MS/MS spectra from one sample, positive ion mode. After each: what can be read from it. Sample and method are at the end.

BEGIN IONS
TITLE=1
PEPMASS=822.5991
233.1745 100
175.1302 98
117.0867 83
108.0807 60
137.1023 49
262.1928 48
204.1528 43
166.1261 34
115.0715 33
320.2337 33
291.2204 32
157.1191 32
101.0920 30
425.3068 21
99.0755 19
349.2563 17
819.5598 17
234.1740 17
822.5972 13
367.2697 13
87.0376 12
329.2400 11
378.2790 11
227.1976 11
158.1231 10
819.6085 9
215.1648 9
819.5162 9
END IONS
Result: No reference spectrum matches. No confident formula. Low-mass fragments fit 108.0807 C7H10N+. Observed at 6.5 min.

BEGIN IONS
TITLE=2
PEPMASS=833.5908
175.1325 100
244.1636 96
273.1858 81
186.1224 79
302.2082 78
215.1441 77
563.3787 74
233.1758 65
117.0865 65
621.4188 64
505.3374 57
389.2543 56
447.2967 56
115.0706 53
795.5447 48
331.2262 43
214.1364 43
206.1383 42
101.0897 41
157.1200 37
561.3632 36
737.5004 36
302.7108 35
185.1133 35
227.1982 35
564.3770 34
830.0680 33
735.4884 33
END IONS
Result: A weak lead: PC 40:7, C48H82NO8P, [M+H]+. What was isolated is the M+1 isotope of that ion. (p = 0.60). Observed at 6.5 min.

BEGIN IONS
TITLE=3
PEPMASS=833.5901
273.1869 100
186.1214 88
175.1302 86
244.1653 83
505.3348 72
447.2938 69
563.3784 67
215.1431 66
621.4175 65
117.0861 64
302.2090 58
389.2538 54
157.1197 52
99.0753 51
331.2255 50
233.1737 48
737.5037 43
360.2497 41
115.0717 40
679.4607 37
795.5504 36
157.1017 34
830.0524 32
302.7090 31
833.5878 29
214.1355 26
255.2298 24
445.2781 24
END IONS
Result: Tentative composition C48H83NO8P+. What was isolated is the M+1 isotope of that ion. Observed at 6.5 min.

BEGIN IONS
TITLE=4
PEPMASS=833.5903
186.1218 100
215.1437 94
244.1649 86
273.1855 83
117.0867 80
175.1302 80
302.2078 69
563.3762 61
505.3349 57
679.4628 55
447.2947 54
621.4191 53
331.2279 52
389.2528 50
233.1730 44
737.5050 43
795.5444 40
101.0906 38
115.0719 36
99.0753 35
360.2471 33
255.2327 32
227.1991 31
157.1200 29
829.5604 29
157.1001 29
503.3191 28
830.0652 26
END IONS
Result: Tentative composition C48H83NO8P+. What was isolated is the M+1 isotope of that ion. (p = 0.64). Observed at 6.5 min.

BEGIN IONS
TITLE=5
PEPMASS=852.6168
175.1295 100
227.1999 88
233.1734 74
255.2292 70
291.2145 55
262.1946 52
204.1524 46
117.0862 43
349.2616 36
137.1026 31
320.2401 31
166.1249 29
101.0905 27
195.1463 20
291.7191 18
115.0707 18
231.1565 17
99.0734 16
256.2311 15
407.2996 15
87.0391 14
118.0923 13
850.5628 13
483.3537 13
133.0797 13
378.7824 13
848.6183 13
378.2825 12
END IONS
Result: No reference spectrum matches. No confident formula. Observed at 6.5 min.

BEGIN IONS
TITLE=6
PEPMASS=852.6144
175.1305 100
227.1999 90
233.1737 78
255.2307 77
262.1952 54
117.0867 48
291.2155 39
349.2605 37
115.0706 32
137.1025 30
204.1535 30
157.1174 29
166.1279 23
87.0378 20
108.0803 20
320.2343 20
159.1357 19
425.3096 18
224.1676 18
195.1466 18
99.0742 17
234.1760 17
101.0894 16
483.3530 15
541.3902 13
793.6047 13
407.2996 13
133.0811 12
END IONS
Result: Tentative composition C48H87NO9P+. Another ion of the same compound would help confirm this. (p = 0.51). Observed at 6.5 min.
Peaks:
  108.0803 C7H10N+
  159.1357 C9H19O2+
  175.1305 C9H19O3+
  227.1999 C14H27O2+
  233.1737 C12H25O4+
  255.2307 C16H31O2+
  291.2155 C15H31O5+
  541.3902 C34H53O5+
  793.6047 C47H86O7P+ (loss of CHNO2)

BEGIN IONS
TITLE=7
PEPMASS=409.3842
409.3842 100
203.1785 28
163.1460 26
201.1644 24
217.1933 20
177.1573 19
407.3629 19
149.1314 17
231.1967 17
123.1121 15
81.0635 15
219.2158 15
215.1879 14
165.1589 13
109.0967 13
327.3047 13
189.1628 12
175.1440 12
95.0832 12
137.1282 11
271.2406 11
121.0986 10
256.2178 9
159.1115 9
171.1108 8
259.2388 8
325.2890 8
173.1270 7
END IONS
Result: Tentative composition C30H49+. Observed at 6.6 min.

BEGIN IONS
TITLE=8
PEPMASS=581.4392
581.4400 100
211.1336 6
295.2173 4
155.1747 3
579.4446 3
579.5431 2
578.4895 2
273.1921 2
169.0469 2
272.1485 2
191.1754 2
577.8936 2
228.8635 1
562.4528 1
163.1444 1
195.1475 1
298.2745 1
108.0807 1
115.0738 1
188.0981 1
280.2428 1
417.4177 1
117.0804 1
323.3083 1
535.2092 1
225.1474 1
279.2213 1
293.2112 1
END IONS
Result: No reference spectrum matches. No confident formula. Low-mass fragments fit 108.0807 C7H10N+. Observed at 6.6 min.

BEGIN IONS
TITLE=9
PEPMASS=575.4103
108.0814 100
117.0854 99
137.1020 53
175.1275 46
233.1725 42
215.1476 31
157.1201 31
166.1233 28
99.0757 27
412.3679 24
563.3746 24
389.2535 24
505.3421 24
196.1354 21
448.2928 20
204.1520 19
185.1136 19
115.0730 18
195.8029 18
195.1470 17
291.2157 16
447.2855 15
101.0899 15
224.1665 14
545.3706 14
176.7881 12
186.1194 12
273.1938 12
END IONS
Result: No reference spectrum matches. No confident formula. Low-mass fragments fit 166.1233 C10H16NO+, 108.0814 C7H10N+. Observed at 6.7 min.

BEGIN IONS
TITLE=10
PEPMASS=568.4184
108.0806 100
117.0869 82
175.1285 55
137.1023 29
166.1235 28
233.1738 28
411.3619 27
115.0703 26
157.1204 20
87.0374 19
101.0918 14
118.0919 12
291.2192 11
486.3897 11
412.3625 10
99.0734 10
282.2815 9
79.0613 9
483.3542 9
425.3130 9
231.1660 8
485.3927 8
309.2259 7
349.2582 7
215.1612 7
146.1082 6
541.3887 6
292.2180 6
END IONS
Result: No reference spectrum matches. No confident formula. Low-mass fragments fit 166.1235 C10H16NO+, 108.0806 C7H10N+. Observed at 6.7 min.

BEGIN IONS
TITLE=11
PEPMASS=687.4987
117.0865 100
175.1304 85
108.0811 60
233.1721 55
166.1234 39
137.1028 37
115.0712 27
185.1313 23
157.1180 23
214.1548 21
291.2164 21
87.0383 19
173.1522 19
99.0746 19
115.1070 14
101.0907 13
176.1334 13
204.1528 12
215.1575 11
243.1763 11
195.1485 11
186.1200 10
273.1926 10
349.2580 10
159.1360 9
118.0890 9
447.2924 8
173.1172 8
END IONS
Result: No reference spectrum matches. No confident formula. Low-mass fragments fit 166.1234 C10H16NO+, 108.0811 C7H10N+. Observed at 6.8 min.

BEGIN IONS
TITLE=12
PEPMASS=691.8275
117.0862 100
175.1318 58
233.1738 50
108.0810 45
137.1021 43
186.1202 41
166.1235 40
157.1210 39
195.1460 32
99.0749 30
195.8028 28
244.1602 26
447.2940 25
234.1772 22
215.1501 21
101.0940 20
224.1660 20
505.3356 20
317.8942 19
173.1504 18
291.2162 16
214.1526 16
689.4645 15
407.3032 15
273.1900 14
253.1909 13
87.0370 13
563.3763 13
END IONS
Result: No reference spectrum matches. No confident formula. Low-mass fragments fit 166.1235 C10H16NO+, 108.0810 C7H10N+. Observed at 6.8 min.

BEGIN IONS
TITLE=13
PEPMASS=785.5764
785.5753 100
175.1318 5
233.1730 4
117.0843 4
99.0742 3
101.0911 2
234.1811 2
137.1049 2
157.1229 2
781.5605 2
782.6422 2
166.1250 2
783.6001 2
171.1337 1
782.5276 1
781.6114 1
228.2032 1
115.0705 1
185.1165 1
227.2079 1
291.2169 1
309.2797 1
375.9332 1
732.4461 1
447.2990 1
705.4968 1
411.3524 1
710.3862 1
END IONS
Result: Tentative composition C43H82N2O8P+. Another ion of the same compound would help confirm this. Observed at 6.8 min.

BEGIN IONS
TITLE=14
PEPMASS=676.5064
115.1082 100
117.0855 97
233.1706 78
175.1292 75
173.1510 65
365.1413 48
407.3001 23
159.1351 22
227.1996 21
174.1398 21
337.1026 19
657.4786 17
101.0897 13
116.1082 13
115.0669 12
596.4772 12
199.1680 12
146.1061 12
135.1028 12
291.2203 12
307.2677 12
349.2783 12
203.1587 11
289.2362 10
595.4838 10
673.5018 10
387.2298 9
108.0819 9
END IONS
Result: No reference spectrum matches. No confident formula. Low-mass fragments fit 116.1082 C6H14NO+, 108.0819 C7H10N+. Observed at 6.8 min.

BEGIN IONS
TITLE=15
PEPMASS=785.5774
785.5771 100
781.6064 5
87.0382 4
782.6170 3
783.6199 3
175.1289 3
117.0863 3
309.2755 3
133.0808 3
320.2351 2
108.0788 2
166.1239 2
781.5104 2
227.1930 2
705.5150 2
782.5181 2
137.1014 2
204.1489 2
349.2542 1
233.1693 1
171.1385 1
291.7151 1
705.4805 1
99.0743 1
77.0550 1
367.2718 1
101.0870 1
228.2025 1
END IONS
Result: Tentative composition C43H82N2O8P+. Another ion of the same compound would help confirm this. Observed at 6.8 min.

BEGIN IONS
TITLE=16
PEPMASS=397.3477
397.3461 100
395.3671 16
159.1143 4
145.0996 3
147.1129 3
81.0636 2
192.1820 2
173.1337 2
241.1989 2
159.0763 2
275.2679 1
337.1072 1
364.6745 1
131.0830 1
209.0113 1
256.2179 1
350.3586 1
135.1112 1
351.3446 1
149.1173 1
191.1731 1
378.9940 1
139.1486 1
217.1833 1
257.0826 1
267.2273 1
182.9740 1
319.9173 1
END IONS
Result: Composition C28H45O+; not identified further. This scan alone may not settle the call. Observed at 6.9 min.

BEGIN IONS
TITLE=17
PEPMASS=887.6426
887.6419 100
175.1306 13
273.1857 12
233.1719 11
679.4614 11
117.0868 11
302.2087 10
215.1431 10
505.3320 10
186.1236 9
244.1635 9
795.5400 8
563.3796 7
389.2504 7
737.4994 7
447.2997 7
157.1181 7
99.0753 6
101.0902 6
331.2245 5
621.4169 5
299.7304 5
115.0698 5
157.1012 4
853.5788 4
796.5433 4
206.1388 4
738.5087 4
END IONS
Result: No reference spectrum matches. No confident formula. Low-mass fragments fit 157.1012 C12H13+. Observed at 6.9 min.

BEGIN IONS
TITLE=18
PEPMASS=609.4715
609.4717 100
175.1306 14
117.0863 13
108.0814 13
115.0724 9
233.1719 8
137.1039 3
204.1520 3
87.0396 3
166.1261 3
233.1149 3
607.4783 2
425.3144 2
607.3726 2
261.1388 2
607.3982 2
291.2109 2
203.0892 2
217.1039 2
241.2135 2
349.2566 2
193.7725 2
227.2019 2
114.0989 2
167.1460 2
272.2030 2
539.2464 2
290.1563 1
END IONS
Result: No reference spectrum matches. No confident formula. Low-mass fragments fit 108.0814 C7H10N+. Observed at 7.0 min.

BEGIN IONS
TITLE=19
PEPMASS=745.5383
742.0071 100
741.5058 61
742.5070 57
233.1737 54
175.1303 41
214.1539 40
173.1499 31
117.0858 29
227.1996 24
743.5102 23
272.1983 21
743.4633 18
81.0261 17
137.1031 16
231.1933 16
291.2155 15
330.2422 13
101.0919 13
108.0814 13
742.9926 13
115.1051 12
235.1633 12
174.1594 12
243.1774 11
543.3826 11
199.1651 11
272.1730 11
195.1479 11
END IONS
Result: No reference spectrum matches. No confident formula. Low-mass fragments fit 174.1594 C8H20N3O+, 108.0814 C7H10N+. Observed at 7.2 min.

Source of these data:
Source: Homo sapiens
Mass spectrometer: maXis
Clinical group: healthy
Material: skin
Data set: DrugMetabolism
